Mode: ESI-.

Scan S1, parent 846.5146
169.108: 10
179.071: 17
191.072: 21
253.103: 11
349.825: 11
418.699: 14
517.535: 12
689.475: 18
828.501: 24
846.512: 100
Precursor loses H2O to 828.501. No formula scored well. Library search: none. Eluted at 3.9 min. Collision energy 20.

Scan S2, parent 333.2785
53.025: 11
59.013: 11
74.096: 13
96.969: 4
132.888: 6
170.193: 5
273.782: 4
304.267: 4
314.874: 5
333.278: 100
No formula scored well. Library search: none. Eluted at 3.9 min. Collision energy 20.

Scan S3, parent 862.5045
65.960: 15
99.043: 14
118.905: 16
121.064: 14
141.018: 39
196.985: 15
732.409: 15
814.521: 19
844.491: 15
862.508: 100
Precursor loses H2O to 844.491. No formula scored well. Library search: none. Eluted at 3.8 min. Collision energy 20.

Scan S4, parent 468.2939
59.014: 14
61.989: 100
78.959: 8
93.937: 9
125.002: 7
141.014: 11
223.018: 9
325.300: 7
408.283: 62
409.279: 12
Tentative formulas, best first: C22H47NO5PS- (78% of fragment height). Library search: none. Eluted at 3.7 min. Collision energy 20.

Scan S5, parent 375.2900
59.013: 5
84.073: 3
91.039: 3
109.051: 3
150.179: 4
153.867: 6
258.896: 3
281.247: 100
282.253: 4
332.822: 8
Tentative formulas, best first: C24H39O3- (40% of fragment height); C19H39N2O5- (44% of fragment height). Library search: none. Eluted at 3.7 min. Collision energy 20.

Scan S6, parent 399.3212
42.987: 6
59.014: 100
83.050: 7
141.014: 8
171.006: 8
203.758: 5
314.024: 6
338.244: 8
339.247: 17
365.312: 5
Tentative formulas, best first: C22H43N2O4- (40% of fragment height). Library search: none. Eluted at 3.8 min. Collision energy 20.

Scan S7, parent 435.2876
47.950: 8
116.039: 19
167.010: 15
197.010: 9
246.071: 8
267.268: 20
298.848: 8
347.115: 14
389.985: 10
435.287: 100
Tentative formulas, best first: C24H39N2O5- (41% of fragment height); C22H44O6P- (37% of fragment height). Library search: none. Eluted at 3.6 min. Collision energy 20.

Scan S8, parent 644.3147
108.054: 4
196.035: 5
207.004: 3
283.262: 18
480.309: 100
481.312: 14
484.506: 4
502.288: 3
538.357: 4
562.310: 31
No formula scored well. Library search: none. Eluted at 3.5 min. Collision energy 20.

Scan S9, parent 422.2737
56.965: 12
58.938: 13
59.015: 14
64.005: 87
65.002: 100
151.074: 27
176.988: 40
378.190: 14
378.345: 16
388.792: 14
Tentative formulas, best first: C24H40NO3S- (52% of fragment height). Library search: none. Eluted at 3.6 min. Collision energy 20.

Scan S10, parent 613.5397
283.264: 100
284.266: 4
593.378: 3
Tentative formulas, best first: C37H73O6- (47% of fragment height). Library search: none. Eluted at 3.6 min. Collision energy 20.

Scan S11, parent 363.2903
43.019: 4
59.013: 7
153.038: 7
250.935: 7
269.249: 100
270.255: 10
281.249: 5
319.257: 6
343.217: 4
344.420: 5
Tentative formulas, best first: C23H39O3- (45% of fragment height). Top candidate: [M-H]- of C23H40O3. If C23H39O3-: main product ions: 281.249 C18H33O2-, 269.249 C17H33O2-, 59.013 C2H3O2-, 43.019 C2H3O-. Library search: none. Eluted at 3.9 min. Collision energy 20.

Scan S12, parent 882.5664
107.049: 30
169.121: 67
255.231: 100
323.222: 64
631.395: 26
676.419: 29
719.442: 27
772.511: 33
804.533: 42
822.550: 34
Precursor loses C2H4O2 to 822.550. No formula scored well. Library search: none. Eluted at 3.9 min. Collision energy 20.

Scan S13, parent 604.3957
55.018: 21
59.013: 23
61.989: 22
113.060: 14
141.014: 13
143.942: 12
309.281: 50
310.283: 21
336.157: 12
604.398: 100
No formula scored well. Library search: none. Eluted at 3.7 min. Collision energy 20.

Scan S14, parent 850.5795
41.019: 22
272.782: 17
402.034: 19
601.385: 33 [C32H58O8P-]
705.474: 100
713.416: 20
776.546: 71
777.540: 26
790.558: 85 [C42H81NO10P- (C2H4O2 lost)]
850.582: 22 [precursor]
Tentatively the lipid PS 36:0 (C42H82NO10P, [M+CH3COO]-). Eluted at 4.0 min. Collision energy 20.

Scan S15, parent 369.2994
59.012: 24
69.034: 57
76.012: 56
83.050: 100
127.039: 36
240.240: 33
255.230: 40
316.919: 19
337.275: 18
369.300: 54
Precursor loses CH4O to 337.275. No formula scored well. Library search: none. Eluted at 3.6 min. Collision energy 20.

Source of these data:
Study organism: Mesocricetus auratus
Acquired on: Agilent 6545 QTOF
Preparation in this study: Right brain hemisphere snap-frozen, lipids extracted at CEMBIO; reversed-phase UHPLC (Poroshell 120 EC-C18) with Agilent 6545 QTOF-MS, positive and negative ESI, iterative MS/MS.
Sample: chromatography: Reversed phase; Agilent InfinityLab Poroshell 120 EC-C18 (100 x 3mm,2.7um); material: Brain
Title: Advanced Lipidomics Using UHPLC-ESI-QTOF-MS/MS Reveals Novel Lipids in Hibernating Syrian Hamsters
